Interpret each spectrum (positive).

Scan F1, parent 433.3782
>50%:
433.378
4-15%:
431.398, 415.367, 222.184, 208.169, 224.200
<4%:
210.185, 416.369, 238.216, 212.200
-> Likely formula C27H48N2O2 ([M+H]+, ion C27H49N2O2+). Observed at 304 s.
Peaks:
- m/z 208.169 C13H22NO+
- m/z 210.185 C13H24NO+
- m/z 212.200 C13H26NO+
- m/z 222.184 C14H24NO+
- m/z 224.200 C14H26NO+
- m/z 238.216 C15H28NO+ loss of C12H21NO
- m/z 415.367 C27H47N2O+ loss of H2O
- m/z 433.378 precursor

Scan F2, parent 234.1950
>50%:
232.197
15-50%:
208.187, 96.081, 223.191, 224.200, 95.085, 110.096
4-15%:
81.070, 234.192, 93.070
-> Low-mass fragments fit 110.096 C7H12N+, 96.081 C6H10N+, 95.085 C7H11+, 93.070 C7H9+, 81.070 C6H9+. Observed at 304 s.

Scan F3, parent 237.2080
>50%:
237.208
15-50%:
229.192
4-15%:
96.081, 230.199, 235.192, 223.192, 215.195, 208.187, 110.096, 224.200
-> Low-mass fragments fit 110.096 C7H12N+, 96.081 C6H10N+. Observed at 305 s.

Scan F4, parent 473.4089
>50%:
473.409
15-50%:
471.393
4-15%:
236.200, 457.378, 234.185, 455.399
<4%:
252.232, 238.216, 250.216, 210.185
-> Composition C30H53N2O2+; not identified further. Observed at 305 s.

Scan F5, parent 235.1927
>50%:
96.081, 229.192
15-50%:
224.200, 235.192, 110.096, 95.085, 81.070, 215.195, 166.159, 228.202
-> Low-mass fragments fit 166.159 C11H20N+, 110.096 C7H12N+, 96.081 C6H10N+. Observed at 306 s.

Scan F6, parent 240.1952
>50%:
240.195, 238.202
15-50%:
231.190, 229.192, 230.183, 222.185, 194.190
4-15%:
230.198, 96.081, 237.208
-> Ion formula probably C14H26NO2+. Observed at 307 s.

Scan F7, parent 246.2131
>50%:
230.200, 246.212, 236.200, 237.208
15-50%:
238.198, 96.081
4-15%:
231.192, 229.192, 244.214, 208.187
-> Not annotated. Observed at 309 s.

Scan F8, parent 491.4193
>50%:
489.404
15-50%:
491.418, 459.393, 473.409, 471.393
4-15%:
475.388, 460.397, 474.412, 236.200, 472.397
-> Likely formula C30H54N2O3 ([M+H]+, ion C30H55N2O3+). Observed at 309 s.

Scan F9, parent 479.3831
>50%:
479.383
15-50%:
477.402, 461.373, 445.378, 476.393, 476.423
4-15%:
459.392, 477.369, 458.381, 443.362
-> Likely formula C28H50N2O4 ([M+H]+, ion C28H51N2O4+). Observed at 310 s.

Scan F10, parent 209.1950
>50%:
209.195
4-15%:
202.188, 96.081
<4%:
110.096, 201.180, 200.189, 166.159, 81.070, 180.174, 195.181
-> No confident match or formula. Observed at 310 s.

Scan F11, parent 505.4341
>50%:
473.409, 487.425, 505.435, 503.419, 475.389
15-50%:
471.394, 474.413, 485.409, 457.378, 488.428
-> Ion formula probably C31H57N2O3+. Observed at 311 s.
Peaks:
- m/z 457.378 C29H49N2O2+ loss of C2H8O
- m/z 471.394 C30H51N2O2+ loss of CH6O
- m/z 473.409 C30H53N2O2+ loss of CH4O
- m/z 475.389 C29H51N2O3+ loss of C2H6
- m/z 487.425 C31H55N2O2+ loss of H2O
- m/z 505.435 precursor

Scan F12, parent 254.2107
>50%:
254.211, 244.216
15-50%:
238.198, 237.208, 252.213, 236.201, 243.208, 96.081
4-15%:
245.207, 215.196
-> Composition C15H28NO2+; not identified further. Much of the strong signal is not assigned to this ion. Observed at 312 s.

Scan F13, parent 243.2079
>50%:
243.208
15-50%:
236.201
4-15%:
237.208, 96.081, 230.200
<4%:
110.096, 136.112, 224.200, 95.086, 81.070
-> Low-mass fragments fit 110.096 C7H12N+, 96.081 C6H10N+, 95.086 C7H11+, 81.070 C6H9+. Observed at 315 s.

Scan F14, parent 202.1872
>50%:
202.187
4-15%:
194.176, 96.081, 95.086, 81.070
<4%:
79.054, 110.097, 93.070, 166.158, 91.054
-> Unknown. Observed at 315 s.

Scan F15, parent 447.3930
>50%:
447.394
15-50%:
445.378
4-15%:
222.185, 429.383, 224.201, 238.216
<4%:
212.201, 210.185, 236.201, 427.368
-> Composition C28H51N2O2+; not identified further. Observed at 316 s.

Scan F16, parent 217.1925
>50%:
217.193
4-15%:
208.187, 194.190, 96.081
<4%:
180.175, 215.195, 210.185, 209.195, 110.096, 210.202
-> No annotation. Observed at 316 s.

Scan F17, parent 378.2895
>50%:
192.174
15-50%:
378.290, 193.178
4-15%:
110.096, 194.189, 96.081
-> Ion formula probably C25H36N3+. Observed at 316 s.
Peaks:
- m/z 96.081 C6H10N+
- m/z 110.096 C7H12N+
- m/z 192.174 C13H22N+ loss of C12H14N2
- m/z 194.189 C13H24N+ loss of C12H12N2
- m/z 378.290 precursor

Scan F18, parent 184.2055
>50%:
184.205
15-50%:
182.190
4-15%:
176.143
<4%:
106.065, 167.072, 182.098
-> Ion formula probably C12H26N+. Observed at 316 s.

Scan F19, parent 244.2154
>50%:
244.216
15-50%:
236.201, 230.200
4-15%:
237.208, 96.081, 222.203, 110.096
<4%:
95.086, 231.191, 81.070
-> No confident match or formula. Observed at 317 s.

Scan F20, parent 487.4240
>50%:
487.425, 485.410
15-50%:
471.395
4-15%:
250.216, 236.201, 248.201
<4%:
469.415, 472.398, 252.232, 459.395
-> Likely formula C31H54N2O2 ([M+H]+, ion C31H55N2O2+). Observed at 317 s.

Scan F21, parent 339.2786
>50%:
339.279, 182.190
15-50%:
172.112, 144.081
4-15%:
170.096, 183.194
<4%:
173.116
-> Likely formula C23H34N2 ([M+H]+, ion C23H35N2+). Observed at 318 s.
Peaks:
- m/z 144.081 C10H10N+ loss of C13H25N
- m/z 170.096 C12H12N+ loss of C11H23N
- m/z 172.112 C12H14N+ loss of C11H21N
- m/z 182.190 C12H24N+ loss of C11H11N
- m/z 339.279 precursor

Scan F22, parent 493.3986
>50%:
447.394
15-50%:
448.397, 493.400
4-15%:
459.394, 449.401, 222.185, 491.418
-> Likely formula C29H52N2O4 ([M+H]+, ion C29H53N2O4+). Observed at 319 s.
Peaks:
- m/z 222.185 C14H24NO+
- m/z 447.394 C28H51N2O2+ loss of CH2O2
- m/z 493.400 precursor

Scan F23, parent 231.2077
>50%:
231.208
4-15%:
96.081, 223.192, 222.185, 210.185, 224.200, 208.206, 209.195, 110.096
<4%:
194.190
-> Unknown. Observed at 324 s.

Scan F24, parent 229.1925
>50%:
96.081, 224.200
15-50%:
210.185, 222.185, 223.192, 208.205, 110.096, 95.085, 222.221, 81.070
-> Low-mass fragments fit 110.096 C7H12N+, 96.081 C6H10N+, 95.085 C7H11+, 81.070 C6H9+. Observed at 324 s.

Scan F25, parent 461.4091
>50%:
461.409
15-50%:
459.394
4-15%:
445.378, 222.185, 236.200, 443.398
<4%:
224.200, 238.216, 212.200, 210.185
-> Composition C29H53N2O2+; not identified further. Observed at 325 s.
Peaks:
- m/z 210.185 C13H24NO+
- m/z 212.200 C13H26NO+
- m/z 222.185 C14H24NO+
- m/z 224.200 C14H26NO+
- m/z 236.200 C15H26NO+
- m/z 238.216 C15H28NO+
- m/z 443.398 C29H51N2O+ loss of H2O
- m/z 445.378 C28H49N2O2+ loss of CH4
- m/z 461.409 precursor

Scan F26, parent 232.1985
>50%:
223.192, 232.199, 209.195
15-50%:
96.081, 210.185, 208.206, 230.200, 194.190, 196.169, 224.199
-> Unknown. Observed at 327 s.

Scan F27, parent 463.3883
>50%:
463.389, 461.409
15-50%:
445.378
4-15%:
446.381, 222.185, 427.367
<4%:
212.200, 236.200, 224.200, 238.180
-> Likely formula C28H50N2O3 ([M+H]+, ion C28H51N2O3+). Observed at 327 s.

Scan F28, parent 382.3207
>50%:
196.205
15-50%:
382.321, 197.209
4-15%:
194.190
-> Ion formula probably C25H40N3+. Observed at 328 s.
Peaks:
- m/z 194.190 C13H24N+ loss of C12H16N2
- m/z 196.205 C13H26N+ loss of C12H14N2
- m/z 382.321 precursor

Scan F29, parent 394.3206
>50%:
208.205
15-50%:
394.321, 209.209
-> Formula candidates: C26H40N3+ 0.51. Observed at 328 s.

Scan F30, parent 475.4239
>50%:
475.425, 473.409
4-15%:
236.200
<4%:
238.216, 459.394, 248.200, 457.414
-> Likely formula C30H54N2O2 ([M+H]+, ion C30H55N2O2+). Observed at 331 s.

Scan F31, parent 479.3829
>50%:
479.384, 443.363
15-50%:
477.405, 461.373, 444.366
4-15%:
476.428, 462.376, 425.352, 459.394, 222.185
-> Likely formula C28H50N2O4 ([M+H]+, ion C28H51N2O4+). Observed at 332 s.

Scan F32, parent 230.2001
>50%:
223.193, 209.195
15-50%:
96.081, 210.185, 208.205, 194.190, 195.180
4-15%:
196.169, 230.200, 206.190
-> Unassigned. Observed at 333 s.

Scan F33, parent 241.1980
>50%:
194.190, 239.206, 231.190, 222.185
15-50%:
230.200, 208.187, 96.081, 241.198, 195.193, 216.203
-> Unknown. Observed at 333 s.

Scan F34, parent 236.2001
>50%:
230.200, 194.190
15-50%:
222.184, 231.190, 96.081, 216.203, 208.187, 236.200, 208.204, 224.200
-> Likely formula C15H25NO ([M+H]+, ion C15H26NO+). This scan alone may not settle the call. Observed at 336 s.
Peaks:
- m/z 96.081 C6H10N+ loss of C9H16O
- m/z 194.190 C13H24N+ loss of C2H2O
- m/z 208.204 C14H26N+ loss of CO
- m/z 222.184 C14H24NO+ loss of CH2
- m/z 236.200 precursor

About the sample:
Sample origin: Xestospongia (sponge)
Sample metadata: extract: dichloromethane-methanol (1:1); method: C18 reversed phase, positive ESI, Bruker ImpactII Qq-TOF; material: frozen sponge tissue; setting: Solomon Islands
Dataset: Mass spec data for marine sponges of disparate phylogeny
Tags: Marine sponge, Natural products
